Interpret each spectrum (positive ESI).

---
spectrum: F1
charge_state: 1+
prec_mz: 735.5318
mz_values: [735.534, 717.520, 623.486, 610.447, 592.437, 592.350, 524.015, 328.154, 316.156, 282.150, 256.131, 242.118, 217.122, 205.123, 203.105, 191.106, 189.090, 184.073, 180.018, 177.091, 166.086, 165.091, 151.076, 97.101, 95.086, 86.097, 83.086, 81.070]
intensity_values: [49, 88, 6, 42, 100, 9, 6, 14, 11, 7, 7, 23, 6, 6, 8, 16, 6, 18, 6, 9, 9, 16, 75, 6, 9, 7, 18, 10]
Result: Precursor loses H2O to 717.520. Candidate ion formulas, none certain: C45H71N2O6+, score 0.83. If right, neutral C45H70N2O6, [M+H]+. If C45H71N2O6+: assigned ions: 717.520 C45H69N2O5+, 610.447 C38H60NO5+, 592.437 C38H58NO4+, 328.154 C19H22NO4+, 282.150 C18H20NO2+, 242.118 C15H16NO2+, 217.122 C14H17O2+, 205.123 C13H17O2+, 191.106 C12H15O2+, 189.090 C12H13O2+, 177.091 C11H13O2+, 166.086 C9H12NO2+, 165.091 C10H13O2+, 151.076 C9H11O2+, 97.101 C7H13+, 95.086 C7H11+, 86.097 C5H12N+, 83.086 C6H11+, 81.070 C6H9+. Elutes at 658 s.

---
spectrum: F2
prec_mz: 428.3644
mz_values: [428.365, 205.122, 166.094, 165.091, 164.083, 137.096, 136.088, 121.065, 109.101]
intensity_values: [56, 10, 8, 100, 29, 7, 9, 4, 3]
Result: Fragments with one fitting formula: 165.091 C10H13O2+, 137.096 C9H13O+. Candidate ion formulas, none certain: C25H51NO2P+, score 0.08. Elutes at 659 s.

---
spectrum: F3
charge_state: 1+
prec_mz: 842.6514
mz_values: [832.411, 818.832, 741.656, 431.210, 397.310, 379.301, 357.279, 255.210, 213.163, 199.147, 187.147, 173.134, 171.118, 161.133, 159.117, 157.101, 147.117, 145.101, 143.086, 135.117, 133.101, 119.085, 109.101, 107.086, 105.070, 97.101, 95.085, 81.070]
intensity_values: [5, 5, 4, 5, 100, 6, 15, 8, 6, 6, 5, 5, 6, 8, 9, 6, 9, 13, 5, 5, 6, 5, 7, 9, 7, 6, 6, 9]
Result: Fragments with one fitting formula: 161.133 C12H17+, 159.117 C12H15+, 157.101 C12H13+, 147.117 C11H15+, 145.101 C11H13+, 119.085 C9H11+, 109.101 C8H13+, 107.086 C8H11+, 105.070 C8H9+, 97.101 C7H13+, 95.085 C7H11+, 81.070 C6H9+. Elutes at 659 s.

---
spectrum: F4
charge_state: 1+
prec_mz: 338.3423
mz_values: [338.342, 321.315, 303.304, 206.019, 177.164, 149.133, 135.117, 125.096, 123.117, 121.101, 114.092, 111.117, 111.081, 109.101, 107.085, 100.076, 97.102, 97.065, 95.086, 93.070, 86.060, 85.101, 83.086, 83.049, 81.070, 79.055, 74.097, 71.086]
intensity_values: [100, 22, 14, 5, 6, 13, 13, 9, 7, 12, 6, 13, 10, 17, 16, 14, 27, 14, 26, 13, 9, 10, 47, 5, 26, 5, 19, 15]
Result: C22H44NO+; most likely C22H43NO as [M+H]+. No structure assigned. Class: Fatty Acyls. (p = 0.94). Elutes at 661 s.
Peak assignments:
  71.086 C5H11+
  74.097 C4H12N+
  79.055 C6H7+
  81.070 C6H9+
  83.049 C5H7O+
  83.086 C6H11+
  85.101 C6H13+
  86.060 C4H8NO+
  93.070 C7H9+
  95.086 C7H11+
  97.065 C6H9O+
  97.102 C7H13+
  100.076 C5H10NO+
  107.085 C8H11+
  109.101 C8H13+
  111.081 C7H11O+
  111.117 C8H15+
  114.092 C6H12NO+
  125.096 C8H13O+
  149.133 C11H17+
  177.164 C13H21+
  303.304 C22H39+ loss of H2O + NH3
  321.315 C22H41O+ loss of NH3
  338.342 C22H44NO+ precursor

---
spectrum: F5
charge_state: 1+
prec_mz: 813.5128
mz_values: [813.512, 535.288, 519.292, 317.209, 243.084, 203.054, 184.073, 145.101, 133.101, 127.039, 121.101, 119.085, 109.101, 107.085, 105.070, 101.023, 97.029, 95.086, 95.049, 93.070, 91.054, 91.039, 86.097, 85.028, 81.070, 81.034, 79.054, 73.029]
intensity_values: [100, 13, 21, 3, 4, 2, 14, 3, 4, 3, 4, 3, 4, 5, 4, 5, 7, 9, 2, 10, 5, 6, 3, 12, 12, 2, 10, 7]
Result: Fragments with one fitting formula: 145.101 C11H13+, 127.039 C6H7O3+, 109.101 C8H13+, 107.085 C8H11+, 105.070 C8H9+, 101.023 C4H5O3+, 97.029 C5H5O2+, 95.086 C7H11+, 95.049 C6H7O+, 93.070 C7H9+, 91.054 C7H7+, 91.039 C3H7O3+, 86.097 C5H12N+, 85.028 C4H5O2+, 81.070 C6H9+, 81.034 C5H5O+, 79.054 C6H7+, 73.029 C3H5O2+. Elutes at 662 s.

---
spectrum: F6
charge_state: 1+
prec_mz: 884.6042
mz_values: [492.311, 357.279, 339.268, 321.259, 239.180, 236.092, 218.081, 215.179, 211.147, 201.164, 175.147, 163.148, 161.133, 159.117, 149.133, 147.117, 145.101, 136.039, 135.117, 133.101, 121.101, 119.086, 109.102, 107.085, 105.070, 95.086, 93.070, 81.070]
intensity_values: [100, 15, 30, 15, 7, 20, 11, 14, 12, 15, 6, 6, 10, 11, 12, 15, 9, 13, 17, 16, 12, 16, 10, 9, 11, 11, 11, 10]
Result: Fragments with one fitting formula: 163.148 C12H19+, 161.133 C12H17+, 159.117 C12H15+, 149.133 C11H17+, 147.117 C11H15+, 145.101 C11H13+, 119.086 C9H11+, 109.102 C8H13+, 107.085 C8H11+, 105.070 C8H9+, 95.086 C7H11+, 93.070 C7H9+, 81.070 C6H9+. Elutes at 662 s.

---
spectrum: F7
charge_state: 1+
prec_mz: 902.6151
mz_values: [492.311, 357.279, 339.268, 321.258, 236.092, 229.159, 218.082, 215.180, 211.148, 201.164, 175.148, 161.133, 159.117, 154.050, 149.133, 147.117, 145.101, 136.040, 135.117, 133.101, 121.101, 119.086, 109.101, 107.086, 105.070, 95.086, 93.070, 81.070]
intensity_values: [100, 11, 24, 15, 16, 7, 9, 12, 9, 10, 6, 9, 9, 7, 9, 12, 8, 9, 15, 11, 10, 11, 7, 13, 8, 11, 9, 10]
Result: Tentative composition C55H84NO9+. (p = 0.55). Elutes at 662 s.
Peak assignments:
  81.070 C6H9+
  93.070 C7H9+
  95.086 C7H11+
  105.070 C8H9+
  107.086 C8H11+
  109.101 C8H13+
  119.086 C9H11+
  136.040 C7H6NO2+
  145.101 C11H13+
  147.117 C11H15+
  149.133 C11H17+
  154.050 C7H8NO3+
  159.117 C12H15+
  161.133 C12H17+
  175.148 C13H19+
  201.164 C15H21+
  211.148 C16H19+
  215.180 C16H23+
  218.082 C12H12NO3+
  229.159 C16H21O+
  236.092 C12H14NO4+
  321.258 C24H33+
  339.268 C24H35O+
  357.279 C24H37O2+
  492.311 C31H42NO4+

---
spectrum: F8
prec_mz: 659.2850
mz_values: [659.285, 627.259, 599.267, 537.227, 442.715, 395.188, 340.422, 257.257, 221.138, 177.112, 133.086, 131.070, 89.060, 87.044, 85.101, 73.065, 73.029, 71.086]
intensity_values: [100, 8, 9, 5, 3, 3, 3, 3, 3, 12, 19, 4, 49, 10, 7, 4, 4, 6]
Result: C37H40N4NaO6+; most likely C37H40N4O6 as [M+Na]+. No structure assigned. Class: Tetrapyrroles and derivatives. This ion alone may not settle the call. (p = 0.90). Elutes at 663 s.
Peak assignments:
  71.086 C5H11+
  73.029 C3H5O2+
  73.065 C4H9O+
  85.101 C6H13+
  87.044 C4H7O2+
  131.070 C6H11O3+
  599.267 C37H35N4O4+ loss of H5NaO2
  627.259 C36H36N4NaO5+ loss of CH4O
  659.285 C37H40N4NaO6+ precursor

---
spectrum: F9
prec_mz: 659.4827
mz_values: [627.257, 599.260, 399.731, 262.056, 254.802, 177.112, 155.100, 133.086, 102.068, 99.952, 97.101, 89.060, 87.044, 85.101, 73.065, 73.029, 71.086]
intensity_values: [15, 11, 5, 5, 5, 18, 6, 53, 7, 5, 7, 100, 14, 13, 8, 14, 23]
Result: Fragments with one fitting formula: 97.101 C7H13+, 89.060 C4H9O2+, 87.044 C4H7O2+, 85.101 C6H13+, 73.065 C4H9O+, 73.029 C3H5O2+, 71.086 C5H11+. Elutes at 663 s.

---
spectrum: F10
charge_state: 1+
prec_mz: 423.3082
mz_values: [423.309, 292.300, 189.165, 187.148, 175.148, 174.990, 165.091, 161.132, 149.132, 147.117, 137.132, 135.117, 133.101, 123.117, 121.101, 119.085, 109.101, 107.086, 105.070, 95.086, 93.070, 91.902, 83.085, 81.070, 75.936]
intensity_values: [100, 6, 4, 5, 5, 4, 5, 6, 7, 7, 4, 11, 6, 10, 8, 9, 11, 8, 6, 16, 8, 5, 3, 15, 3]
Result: Fragments with one fitting formula: 165.091 C10H13O2+, 161.132 C12H17+, 149.132 C11H17+, 147.117 C11H15+, 137.132 C10H17+, 119.085 C9H11+, 109.101 C8H13+, 107.086 C8H11+, 105.070 C8H9+, 95.086 C7H11+, 93.070 C7H9+, 83.085 C6H11+, 81.070 C6H9+. Elutes at 665 s.

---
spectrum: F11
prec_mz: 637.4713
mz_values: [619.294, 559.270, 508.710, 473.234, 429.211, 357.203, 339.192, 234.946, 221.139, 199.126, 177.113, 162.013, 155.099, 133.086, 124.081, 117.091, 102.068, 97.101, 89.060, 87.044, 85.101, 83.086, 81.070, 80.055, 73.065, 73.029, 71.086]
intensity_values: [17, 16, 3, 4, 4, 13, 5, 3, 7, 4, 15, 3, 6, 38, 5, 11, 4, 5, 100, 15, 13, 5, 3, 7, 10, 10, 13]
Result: Fragments with one fitting formula: 117.091 C6H13O2+, 89.060 C4H9O2+, 87.044 C4H7O2+, 85.101 C6H13+, 83.086 C6H11+, 73.065 C4H9O+, 73.029 C3H5O2+, 71.086 C5H11+. Elutes at 665 s.

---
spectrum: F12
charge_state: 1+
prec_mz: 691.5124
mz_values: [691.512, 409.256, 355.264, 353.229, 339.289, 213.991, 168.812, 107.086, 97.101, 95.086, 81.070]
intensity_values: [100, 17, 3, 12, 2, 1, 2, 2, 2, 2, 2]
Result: Fragments with one fitting formula: 107.086 C8H11+, 97.101 C7H13+, 95.086 C7H11+, 81.070 C6H9+. Candidate ion formulas, none certain: C39H72NaO8+, score 0.47. Elutes at 666 s.

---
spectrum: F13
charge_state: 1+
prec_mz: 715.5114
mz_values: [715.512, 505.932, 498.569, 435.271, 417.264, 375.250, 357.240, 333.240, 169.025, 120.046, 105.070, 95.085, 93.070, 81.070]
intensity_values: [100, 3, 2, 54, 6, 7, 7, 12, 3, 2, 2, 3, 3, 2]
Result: Fragments with one fitting formula: 95.085 C7H11+, 93.070 C7H9+. Candidate ion formulas, none certain: C41H72NaO8+, score 0.18. Elutes at 668 s.

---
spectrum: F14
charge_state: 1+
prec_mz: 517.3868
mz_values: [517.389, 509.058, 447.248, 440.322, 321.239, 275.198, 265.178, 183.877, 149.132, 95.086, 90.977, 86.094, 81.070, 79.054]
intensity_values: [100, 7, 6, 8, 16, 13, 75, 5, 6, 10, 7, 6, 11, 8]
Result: C30H54NaO5+; most likely C30H54O5 as [M+Na]+. No structure assigned. (p = 0.78). Elutes at 668 s.
Peak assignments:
  79.054 C6H7+
  81.070 C6H9+
  95.086 C7H11+
  149.132 C11H17+
  265.178 C14H26NaO3+
  275.198 C16H28NaO2+
  517.389 C30H54NaO5+ precursor

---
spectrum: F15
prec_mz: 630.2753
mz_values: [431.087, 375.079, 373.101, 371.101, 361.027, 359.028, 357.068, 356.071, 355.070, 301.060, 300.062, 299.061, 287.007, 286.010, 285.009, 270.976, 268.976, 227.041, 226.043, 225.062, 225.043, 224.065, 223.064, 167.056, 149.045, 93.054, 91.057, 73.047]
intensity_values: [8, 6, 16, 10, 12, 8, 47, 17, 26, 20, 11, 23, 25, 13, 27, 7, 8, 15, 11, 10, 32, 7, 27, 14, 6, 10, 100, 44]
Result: Fragments with one fitting formula: 149.045 C5H9O5+, 93.054 C3H9O3+. Elutes at 669 s.

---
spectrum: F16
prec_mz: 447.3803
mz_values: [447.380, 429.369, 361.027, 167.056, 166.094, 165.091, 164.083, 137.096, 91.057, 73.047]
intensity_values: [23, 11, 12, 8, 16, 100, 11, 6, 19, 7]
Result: Precursor loses H2O to 429.369. Fragments with one fitting formula: 165.091 C10H13O2+, 137.096 C9H13O+. Candidate ion formulas, none certain: C24H51N2O5+, score 0.23. Elutes at 670 s.

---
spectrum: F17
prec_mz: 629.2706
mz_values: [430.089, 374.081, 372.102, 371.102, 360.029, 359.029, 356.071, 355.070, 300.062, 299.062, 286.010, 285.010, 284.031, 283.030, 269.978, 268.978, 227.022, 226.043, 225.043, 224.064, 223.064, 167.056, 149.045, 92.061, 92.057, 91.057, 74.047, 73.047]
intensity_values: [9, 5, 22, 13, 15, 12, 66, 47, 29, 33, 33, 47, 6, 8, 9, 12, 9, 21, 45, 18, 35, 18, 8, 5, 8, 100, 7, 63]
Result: Likely siloxane background ion. (p = 0.95). Elutes at 670 s.

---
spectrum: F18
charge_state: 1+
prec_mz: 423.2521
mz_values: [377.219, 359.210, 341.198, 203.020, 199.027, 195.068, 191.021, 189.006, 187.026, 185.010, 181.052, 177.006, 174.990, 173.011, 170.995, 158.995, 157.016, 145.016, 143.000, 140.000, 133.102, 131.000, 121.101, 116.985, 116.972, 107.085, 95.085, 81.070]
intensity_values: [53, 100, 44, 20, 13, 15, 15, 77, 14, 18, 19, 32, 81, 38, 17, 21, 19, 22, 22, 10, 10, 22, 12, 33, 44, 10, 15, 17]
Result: Fragments with one fitting formula: 107.085 C8H11+, 95.085 C7H11+, 81.070 C6H9+. Elutes at 670 s.

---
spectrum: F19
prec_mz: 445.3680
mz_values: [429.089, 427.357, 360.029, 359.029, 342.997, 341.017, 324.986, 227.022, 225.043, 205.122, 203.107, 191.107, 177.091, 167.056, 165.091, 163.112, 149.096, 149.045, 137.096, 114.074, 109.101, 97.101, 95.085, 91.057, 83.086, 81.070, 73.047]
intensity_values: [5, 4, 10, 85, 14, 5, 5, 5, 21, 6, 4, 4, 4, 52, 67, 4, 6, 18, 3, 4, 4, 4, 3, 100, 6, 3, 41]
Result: Tentative composition C29H49O3+. Much of the strong signal is not assigned to this ion. Elutes at 671 s.

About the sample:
Listed for the study as a whole: Homo sapiens, Solanum lycopersicum
Instrument: Q Exactive
Study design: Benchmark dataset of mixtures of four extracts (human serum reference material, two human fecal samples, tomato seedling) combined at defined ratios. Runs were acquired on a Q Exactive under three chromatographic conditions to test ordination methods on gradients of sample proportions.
Extract: 70/30 methanol/water, SPE
Method: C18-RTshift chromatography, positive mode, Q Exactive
Material: mixture of extracts
Group: mixture percent fecal 1_fecal 2_tomato_serum: 40_20_20_20
Data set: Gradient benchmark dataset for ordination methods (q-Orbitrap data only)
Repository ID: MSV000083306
